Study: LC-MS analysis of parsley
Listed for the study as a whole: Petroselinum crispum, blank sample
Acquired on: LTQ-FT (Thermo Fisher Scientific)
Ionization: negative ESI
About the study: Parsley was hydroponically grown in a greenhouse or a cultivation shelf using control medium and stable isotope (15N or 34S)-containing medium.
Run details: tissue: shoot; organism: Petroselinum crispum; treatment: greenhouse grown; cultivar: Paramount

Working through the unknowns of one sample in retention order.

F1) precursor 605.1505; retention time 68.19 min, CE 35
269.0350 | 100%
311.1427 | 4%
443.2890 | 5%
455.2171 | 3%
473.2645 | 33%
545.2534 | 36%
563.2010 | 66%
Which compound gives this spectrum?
Best ion formula, uncertain: C28H29O15-. A better scan would help confirm this. Some main peaks are unassigned, so the spectrum may be mixed.

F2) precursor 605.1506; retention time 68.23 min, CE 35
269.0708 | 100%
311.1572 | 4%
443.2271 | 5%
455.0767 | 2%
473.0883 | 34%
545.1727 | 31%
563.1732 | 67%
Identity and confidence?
Best ion formula, uncertain: C28H29O15-. A better scan would help confirm this. Some main peaks are unassigned, so the spectrum may be mixed.

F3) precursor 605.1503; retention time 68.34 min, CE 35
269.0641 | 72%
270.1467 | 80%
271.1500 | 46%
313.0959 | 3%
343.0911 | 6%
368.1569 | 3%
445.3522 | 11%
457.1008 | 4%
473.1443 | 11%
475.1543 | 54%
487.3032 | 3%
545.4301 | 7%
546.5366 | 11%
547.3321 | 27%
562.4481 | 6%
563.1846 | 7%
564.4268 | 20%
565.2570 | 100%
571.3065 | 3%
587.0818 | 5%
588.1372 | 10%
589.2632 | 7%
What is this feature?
Best ion formula, uncertain: C28H29O15-. Some main peaks are unassigned, so the spectrum may be mixed.

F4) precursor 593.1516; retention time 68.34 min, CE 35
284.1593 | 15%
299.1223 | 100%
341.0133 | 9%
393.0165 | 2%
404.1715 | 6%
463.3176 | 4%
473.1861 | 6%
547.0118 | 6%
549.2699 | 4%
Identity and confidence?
Composition C27H29O15-; not identified further. A better scan would help confirm this. Some main peaks are unassigned, so the spectrum may be mixed.

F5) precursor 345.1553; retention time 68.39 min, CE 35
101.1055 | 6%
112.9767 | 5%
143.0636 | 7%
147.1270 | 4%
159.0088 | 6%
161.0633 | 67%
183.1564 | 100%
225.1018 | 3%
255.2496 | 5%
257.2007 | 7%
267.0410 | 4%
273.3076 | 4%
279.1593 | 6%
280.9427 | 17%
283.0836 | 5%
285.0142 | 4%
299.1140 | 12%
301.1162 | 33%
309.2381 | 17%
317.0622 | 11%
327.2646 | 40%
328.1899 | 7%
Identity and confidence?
Best ion formula, uncertain: C16H25O8-. Some main peaks are unassigned, so the spectrum may be mixed.

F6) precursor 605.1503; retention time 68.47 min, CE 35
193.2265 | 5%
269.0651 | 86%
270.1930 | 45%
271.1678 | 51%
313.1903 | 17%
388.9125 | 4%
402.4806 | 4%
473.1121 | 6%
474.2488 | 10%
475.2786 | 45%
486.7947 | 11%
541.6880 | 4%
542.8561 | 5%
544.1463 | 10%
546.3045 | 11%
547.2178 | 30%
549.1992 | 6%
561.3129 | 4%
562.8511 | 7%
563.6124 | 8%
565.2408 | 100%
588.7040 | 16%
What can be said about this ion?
Best ion formula, uncertain: C28H29O15-. A better scan would help confirm this. Some main peaks are unassigned, so the spectrum may be mixed.

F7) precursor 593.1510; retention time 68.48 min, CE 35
284.0833 | 14% C20H12O2-•
299.0266 | 100% C8H11O12-
341.2097 | 3%
357.6921 | 3%
367.1047 | 2%
394.8307 | 2%
403.3380 | 6%
404.2627 | 2%
461.4758 | 4%
473.2614 | 5%
521.4402 | 3%
547.3356 | 7%
549.2114 | 8%
572.8484 | 2%
575.3744 | 6%
576.8453 | 4%
Which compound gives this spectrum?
[M-H]- of C27H30O15; a weak lead is Quercetin-3,7-O-alpha-L-dirhamnopyranoside, CC1OC(Oc2cc(O)c3c(=O)c(OC4OC(C)C(O)C(O)C4O)c(-c4ccc(O)c(O)c4)oc3c2)C(O)C(O)C1O or something close to it. Class: Flavonoids. Confidence 0.57.

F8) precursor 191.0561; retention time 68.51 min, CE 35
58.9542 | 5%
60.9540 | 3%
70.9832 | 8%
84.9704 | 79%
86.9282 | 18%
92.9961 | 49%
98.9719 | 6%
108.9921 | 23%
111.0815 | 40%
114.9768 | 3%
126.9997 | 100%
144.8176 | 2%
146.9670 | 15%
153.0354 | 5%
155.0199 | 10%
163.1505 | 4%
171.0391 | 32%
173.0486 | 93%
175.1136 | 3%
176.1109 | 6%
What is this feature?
Best ion formula, uncertain: C7H11O6-. Some main peaks are unassigned, so the spectrum may be mixed.

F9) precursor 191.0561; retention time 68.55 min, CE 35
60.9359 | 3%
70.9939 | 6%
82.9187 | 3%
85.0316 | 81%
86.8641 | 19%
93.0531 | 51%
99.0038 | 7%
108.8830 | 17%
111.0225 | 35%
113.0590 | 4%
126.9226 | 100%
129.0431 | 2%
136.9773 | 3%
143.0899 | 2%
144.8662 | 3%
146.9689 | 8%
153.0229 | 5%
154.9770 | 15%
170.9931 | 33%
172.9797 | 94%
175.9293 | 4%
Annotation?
Best ion formula, uncertain: C7H11O6-. Some main peaks are unassigned, so the spectrum may be mixed. The spectrum may be mixed.

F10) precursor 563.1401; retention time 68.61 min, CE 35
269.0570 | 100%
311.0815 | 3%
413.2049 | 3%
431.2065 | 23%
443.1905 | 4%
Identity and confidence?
Composition C26H27O14-; not identified further. A better scan would help confirm this. Some main peaks are unassigned, so the spectrum may be mixed.

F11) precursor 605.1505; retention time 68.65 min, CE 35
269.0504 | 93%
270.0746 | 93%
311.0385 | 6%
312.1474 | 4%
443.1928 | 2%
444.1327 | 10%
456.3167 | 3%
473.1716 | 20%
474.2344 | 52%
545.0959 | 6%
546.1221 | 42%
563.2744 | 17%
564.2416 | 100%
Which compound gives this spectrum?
Best ion formula, uncertain: C28H29O15-. A better scan would help confirm this. Some main peaks are unassigned, so the spectrum may be mixed.

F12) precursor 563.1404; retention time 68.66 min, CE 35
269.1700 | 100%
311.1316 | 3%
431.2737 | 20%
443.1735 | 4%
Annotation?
Composition C26H27O14-; not identified further. A better scan would help confirm this. Some main peaks are unassigned, so the spectrum may be mixed.

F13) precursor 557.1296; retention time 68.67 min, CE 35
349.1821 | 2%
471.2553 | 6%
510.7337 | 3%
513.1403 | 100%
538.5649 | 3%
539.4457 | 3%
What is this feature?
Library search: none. Tentative formulas, best first: C27H25O13- 0.79. The first would be C27H26O13 as [M-H]-. Neutral losses: CO2 to 513.1403.

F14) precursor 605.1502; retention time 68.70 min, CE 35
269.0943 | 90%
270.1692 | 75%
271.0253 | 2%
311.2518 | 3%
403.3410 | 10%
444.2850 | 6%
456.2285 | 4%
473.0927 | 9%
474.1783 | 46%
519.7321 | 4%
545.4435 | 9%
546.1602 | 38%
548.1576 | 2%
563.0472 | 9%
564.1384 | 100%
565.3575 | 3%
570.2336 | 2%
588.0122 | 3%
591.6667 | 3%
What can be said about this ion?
Best ion formula, uncertain: C28H29O15-. A better scan would help confirm this. Some main peaks are unassigned, so the spectrum may be mixed.

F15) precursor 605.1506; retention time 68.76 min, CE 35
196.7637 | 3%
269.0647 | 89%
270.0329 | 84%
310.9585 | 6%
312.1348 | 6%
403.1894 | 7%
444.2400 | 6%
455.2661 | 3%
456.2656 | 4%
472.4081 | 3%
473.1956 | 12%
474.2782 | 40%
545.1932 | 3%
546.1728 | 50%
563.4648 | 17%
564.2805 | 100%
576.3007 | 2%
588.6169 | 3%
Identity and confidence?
Best ion formula, uncertain: C28H29O15-. Some main peaks are unassigned, so the spectrum may be mixed.

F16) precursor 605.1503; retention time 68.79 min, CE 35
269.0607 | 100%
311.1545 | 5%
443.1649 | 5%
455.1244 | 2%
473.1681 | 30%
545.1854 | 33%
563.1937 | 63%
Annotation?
Best ion formula, uncertain: C28H29O15-. A better scan would help confirm this. Some main peaks are unassigned, so the spectrum may be mixed.

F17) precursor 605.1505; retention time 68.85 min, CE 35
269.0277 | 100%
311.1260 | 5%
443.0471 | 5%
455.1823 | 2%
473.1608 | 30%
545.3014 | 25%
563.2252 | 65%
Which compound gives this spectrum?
Best ion formula, uncertain: C28H29O15-. A better scan would help confirm this. Some main peaks are unassigned, so the spectrum may be mixed.

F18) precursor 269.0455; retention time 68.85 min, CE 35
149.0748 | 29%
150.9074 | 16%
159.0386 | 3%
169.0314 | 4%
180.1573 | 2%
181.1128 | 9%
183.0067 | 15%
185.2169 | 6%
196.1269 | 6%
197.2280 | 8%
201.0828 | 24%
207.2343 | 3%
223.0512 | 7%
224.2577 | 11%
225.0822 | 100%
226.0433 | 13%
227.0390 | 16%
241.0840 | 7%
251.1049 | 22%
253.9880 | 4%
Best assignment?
Best ion formula, uncertain: C15H9O5-. Some main peaks are unassigned, so the spectrum may be mixed.

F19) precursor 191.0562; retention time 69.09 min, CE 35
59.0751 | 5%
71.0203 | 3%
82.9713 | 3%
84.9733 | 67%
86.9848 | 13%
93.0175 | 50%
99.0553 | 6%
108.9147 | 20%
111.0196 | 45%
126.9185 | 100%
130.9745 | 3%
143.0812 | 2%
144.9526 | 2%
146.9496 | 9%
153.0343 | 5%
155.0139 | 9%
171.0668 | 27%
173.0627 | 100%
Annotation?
Best ion formula, uncertain: C7H11O6-. Some main peaks are unassigned, so the spectrum may be mixed.

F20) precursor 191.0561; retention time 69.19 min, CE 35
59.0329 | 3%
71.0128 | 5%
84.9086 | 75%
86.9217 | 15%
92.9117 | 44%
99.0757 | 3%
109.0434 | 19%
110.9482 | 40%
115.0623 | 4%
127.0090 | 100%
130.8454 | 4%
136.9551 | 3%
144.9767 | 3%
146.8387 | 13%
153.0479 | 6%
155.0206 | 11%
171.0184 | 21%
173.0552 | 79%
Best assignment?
Best ion formula, uncertain: C7H11O6-. Some main peaks are unassigned, so the spectrum may be mixed. The spectrum may be mixed.

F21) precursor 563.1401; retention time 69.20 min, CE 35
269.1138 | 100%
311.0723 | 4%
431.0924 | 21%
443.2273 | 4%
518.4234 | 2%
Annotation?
Composition C26H27O14-; not identified further. A better scan would help confirm this. Some main peaks are unassigned, so the spectrum may be mixed.

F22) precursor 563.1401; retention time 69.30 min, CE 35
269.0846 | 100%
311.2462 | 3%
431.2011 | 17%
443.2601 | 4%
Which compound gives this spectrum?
Composition C26H27O14-; not identified further. A better scan would help confirm this.
